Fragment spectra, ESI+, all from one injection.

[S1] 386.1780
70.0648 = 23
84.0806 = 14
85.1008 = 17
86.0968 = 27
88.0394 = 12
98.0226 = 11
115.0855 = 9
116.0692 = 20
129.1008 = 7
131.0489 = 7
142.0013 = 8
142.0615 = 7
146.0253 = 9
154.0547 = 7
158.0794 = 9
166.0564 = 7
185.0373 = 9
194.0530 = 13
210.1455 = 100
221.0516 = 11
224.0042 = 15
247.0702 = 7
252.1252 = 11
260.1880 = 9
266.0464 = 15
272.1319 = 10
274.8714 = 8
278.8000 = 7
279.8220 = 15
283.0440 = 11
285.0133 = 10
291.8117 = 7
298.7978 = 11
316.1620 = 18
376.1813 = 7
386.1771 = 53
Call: Mass differences fit C6H8O6 to 210.1455. Fragments with one fitting formula: 88.0394 C3H6NO2+, 86.0968 C5H12N+, 85.1008 C6H13+, 84.0806 C5H10N+, 70.0648 C4H8N+.

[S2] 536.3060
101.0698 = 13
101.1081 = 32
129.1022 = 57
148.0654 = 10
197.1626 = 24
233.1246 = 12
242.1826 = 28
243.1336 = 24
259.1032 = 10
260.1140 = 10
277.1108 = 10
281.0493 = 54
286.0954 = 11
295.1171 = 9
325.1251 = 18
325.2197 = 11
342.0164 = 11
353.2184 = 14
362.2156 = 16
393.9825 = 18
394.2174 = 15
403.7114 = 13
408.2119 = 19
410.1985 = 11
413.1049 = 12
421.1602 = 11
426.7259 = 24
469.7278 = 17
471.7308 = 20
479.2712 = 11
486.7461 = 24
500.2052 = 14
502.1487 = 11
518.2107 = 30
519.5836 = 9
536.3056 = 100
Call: Fragments with one fitting formula: 129.1022 C6H13N2O+.

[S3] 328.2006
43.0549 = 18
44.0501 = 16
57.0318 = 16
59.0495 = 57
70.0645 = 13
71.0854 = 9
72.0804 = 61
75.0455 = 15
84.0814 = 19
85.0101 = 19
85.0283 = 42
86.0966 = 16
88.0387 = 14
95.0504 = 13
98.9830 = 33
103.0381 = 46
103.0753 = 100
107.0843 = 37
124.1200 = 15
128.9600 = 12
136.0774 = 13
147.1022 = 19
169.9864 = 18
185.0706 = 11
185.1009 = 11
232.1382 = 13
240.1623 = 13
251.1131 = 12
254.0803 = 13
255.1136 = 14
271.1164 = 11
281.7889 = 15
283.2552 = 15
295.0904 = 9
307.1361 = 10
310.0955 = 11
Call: Fragments with one fitting formula: 147.1022 C7H15O3+, 103.0753 C5H11O2+, 103.0381 C4H7O3+, 88.0387 C3H6NO2+, 86.0966 C5H12N+, 85.0283 C4H5O2+, 84.0814 C5H10N+, 72.0804 C4H10N+, 71.0854 C5H11+, 70.0645 C4H8N+, 59.0495 C3H7O+, 44.0501 C2H6N+, 43.0549 C3H7+. Ranked ion formulas (unconfirmed): C19H26N3O2+ (61% of fragment height).

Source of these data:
Species: Homo sapiens
MS platform: 6545 Q-TOF LC/MS
Study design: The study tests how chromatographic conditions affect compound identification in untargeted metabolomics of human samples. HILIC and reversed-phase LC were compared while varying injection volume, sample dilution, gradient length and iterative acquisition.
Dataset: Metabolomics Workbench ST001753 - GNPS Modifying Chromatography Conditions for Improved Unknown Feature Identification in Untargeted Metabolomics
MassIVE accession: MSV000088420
